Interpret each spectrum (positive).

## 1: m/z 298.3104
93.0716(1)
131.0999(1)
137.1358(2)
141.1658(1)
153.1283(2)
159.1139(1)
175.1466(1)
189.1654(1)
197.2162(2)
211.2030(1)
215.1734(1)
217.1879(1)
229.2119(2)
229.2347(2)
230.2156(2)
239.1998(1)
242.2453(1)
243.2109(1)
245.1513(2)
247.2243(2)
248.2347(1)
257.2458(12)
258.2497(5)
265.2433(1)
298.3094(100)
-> Composition C19H40NO+; not identified further. A better scan would help confirm this. Retention 8.3 min.

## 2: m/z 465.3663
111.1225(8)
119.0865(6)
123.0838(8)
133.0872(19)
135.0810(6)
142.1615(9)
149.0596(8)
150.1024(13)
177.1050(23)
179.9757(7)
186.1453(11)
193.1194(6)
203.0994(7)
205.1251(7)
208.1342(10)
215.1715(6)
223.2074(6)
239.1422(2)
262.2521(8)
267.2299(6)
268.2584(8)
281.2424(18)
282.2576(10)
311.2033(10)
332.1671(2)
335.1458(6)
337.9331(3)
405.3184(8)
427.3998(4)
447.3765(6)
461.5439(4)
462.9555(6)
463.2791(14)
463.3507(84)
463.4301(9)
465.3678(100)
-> Best ion formula, uncertain: C30H50NaO2+. This ion alone may not settle the call. Retention 8.4 min.

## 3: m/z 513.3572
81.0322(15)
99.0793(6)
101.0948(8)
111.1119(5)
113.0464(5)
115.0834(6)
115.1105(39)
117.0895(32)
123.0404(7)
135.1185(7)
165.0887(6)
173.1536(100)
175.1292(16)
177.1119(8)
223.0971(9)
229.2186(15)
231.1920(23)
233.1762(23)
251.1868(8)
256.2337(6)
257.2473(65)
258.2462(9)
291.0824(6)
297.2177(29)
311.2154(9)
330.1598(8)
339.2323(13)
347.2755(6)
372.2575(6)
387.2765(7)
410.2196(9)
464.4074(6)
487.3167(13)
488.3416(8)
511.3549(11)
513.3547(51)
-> Best ion formula, uncertain: C32H49O5+. A better scan would help confirm this. Retention 8.3 min.
Peaks: 513.3547 = precursor; 347.2755 = C26H35+; 339.2323 = C23H31O2+; 257.2473 = C16H33O2+; 251.1868 = C12H27O5+; 233.1762 = C12H25O4+; 223.0971 = C12H15O4+; 173.1536 = C10H21O2+; 117.0895 = C6H13O2+; 115.1105 = C7H15O+; 101.0948 = C6H13O+; 99.0793 = C6H11O+; 81.0322 = C5H5O+

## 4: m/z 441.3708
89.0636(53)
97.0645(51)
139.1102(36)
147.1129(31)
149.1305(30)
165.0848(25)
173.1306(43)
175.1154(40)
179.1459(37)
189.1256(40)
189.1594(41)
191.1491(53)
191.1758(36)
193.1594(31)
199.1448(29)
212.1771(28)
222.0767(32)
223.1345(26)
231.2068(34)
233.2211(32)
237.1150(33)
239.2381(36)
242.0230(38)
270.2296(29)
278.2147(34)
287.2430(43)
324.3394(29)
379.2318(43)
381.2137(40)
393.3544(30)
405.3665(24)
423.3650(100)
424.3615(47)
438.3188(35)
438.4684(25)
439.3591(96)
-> Composition C30H49O2+; not identified further. Much of the strong signal is not assigned to this ion. Retention 8.4 min.

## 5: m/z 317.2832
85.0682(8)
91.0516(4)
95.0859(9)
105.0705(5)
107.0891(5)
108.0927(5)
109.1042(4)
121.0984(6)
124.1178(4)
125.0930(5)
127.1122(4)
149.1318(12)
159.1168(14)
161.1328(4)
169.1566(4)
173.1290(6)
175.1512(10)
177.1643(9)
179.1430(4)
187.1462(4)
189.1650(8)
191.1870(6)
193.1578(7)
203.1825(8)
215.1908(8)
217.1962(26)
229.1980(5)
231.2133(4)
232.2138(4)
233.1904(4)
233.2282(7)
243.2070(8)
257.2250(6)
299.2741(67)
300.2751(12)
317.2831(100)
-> Composition C22H37O+; not identified further. A better scan would help confirm this. Retention 8.3 min.
Peaks: 317.2831 = precursor; 299.2741 = C22H35+; 257.2250 = C19H29+; 233.1904 = C16H25O+; 217.1962 = C16H25+; 193.1578 = C13H21O+; 189.1650 = C14H21+; 179.1430 = C12H19O+; 177.1643 = C13H21+; 161.1328 = C12H17+; 159.1168 = C12H15+; 149.1318 = C11H17+; 127.1122 = C8H15O+; 105.0705 = C8H9+; 95.0859 = C7H11+

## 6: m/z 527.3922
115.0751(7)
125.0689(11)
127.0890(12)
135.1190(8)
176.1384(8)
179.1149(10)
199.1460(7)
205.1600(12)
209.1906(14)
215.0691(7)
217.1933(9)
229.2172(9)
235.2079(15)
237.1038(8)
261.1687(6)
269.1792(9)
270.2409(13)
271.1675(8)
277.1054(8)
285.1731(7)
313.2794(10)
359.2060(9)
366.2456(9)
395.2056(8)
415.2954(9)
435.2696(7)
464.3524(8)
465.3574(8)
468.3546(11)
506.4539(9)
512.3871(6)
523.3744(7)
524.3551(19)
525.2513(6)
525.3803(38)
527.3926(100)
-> No formula scored well. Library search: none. Retention 8.3 min.

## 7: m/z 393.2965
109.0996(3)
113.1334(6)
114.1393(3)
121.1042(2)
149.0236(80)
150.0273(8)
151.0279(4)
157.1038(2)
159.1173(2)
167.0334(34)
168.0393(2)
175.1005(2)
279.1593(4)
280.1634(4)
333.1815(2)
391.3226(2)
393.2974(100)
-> C22H42NaO4+; most likely C22H42O4 as [M+Na]+. No structure assigned. Retention 8.4 min.

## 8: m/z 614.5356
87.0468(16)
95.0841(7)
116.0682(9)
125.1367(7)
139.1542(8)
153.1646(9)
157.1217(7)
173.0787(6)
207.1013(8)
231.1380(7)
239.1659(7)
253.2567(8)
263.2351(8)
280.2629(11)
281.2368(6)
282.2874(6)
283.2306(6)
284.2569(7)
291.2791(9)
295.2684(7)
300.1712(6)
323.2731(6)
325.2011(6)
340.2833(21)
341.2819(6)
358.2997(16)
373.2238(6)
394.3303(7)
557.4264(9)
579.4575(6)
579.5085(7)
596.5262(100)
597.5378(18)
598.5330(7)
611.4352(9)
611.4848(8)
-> Best ion formula, uncertain: C36H72NO6+. Retention 8.4 min.
Peaks: 596.5262 = C36H70NO5+; 340.2833 = C20H38NO3+; 325.2011 = C18H29O5+; 323.2731 = C24H35+; 284.2569 = C17H34NO2+; 280.2629 = C18H34NO+; 263.2351 = C18H31O+; 231.1380 = C15H19O2+; 207.1013 = C12H15O3+; 157.1217 = C9H17O2+; 153.1646 = C11H21+; 95.0841 = C7H11+

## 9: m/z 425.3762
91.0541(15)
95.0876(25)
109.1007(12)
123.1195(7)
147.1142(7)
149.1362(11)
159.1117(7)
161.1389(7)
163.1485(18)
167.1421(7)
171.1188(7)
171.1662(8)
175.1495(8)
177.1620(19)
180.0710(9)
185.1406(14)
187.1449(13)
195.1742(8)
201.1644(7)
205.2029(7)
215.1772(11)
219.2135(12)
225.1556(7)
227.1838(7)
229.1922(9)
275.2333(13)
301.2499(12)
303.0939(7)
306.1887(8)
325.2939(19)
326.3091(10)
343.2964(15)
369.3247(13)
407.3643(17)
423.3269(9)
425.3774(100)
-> Best ion formula, uncertain: C30H49O+. Retention 8.4 min.

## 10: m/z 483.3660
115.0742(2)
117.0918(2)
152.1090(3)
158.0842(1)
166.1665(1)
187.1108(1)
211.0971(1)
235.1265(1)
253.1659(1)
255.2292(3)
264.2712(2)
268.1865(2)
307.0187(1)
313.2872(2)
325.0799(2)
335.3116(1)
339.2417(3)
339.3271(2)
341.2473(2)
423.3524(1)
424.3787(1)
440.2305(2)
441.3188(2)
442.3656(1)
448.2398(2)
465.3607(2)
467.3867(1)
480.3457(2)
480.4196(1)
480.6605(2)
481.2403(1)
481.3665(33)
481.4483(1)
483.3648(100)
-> Best ion formula, uncertain: C28H51O6+. A better scan would help confirm this. Retention 8.3 min.

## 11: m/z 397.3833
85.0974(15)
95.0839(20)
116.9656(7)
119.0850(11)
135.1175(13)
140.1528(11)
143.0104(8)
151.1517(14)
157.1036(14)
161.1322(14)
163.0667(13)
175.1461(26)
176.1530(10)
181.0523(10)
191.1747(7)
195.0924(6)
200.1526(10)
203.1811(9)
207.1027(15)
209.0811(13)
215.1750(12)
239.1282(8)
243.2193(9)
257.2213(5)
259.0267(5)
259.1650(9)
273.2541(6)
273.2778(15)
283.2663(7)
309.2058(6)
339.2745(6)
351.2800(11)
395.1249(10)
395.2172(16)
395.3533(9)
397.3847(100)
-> Best ion formula, uncertain: C29H49+. A better scan would help confirm this. Much of the strong signal is not assigned to this ion. Retention 8.4 min.

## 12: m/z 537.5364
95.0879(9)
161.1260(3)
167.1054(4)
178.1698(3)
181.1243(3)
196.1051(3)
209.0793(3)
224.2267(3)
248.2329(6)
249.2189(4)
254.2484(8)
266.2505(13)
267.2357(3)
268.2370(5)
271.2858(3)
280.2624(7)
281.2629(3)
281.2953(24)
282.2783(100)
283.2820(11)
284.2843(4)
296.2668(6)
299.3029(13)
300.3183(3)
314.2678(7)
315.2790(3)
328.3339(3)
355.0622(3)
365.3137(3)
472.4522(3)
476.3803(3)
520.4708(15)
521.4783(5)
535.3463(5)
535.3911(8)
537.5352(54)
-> C34H69N2O2+; most likely C34H68N2O2 as [M+H]+. No structure assigned. A better scan would help confirm this. Retention 8.4 min.
Ranked candidates for C34H68N2O2 [M+H]+: N-[2-(hexadecanoylamino)ethyl]hexadecanamide, CCCCCCCCCCCCCCCC(=O)NCCNC(=O)CCCCCCCCCCCCCCC (0.15); 2-hexyl-N-[2-(2-hexyldecanoylamino)ethyl]decanamide, CCCCCCCCC(CCCCCC)C(=O)NCCNC(=O)C(CCCCCC)CCCCCCCC (0.03); other (0.82)
Peaks: 537.5352 = precursor; 299.3029 = C18H39N2O+; 282.2783 = C18H36NO+; 281.2953 = C18H37N2+; 280.2624 = C18H34NO+; 254.2484 = C16H32NO+; 249.2189 = C17H29O+

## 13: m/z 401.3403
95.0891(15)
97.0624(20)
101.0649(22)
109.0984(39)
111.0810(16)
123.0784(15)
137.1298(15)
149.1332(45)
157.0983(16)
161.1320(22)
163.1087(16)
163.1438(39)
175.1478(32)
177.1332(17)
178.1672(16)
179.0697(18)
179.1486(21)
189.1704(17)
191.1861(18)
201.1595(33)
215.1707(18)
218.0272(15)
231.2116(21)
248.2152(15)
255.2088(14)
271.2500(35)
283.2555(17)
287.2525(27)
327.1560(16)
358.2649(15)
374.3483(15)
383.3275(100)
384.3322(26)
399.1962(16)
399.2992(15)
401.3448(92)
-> Mass differences fit H2O to 383.3275. By mass alone: 161.1320 C12H17+, 149.1332 C11H17+, 111.0810 C7H11O+. No formula scored well. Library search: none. Retention 8.3 min.

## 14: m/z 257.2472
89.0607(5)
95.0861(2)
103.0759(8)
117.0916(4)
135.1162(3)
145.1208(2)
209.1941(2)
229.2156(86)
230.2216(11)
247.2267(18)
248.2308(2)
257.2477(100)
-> [M+H]+ of C16H32O2; a weak lead is Ethyl myristate, CCCCCCCCCCCCCC(=O)OCC or something close to it. Retention 8.3 min.
Ranked candidates for C16H32O2 [M+H]+: Ethyl myristate, CCCCCCCCCCCCCC(=O)OCC (0.69); other (0.31)
Peaks: 257.2477 = precursor; 229.2156 = C14H29O2+; 117.0916 = C6H13O2+; 103.0759 = C5H11O2+

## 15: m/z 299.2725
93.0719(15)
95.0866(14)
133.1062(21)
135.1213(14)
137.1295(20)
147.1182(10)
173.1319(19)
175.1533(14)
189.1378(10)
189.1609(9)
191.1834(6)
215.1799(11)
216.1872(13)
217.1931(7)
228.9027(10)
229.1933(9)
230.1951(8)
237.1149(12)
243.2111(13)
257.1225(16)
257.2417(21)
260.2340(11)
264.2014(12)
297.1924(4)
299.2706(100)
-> Best ion formula, uncertain: C22H35+. Retention 8.3 min.

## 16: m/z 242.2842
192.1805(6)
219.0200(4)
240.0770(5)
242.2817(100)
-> Composition C16H36N+; not identified further. Retention 8.3 min.

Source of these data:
Source: Homo sapiens
MS platform: maXis
Preparation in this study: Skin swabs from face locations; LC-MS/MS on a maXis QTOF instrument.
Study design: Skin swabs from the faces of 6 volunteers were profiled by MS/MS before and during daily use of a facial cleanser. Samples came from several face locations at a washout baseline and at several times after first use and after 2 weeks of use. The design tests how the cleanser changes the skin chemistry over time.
Time: day 14, 88 hours after use
Treatment: Colgate facial cleanser
Material: facial skin swab
Title: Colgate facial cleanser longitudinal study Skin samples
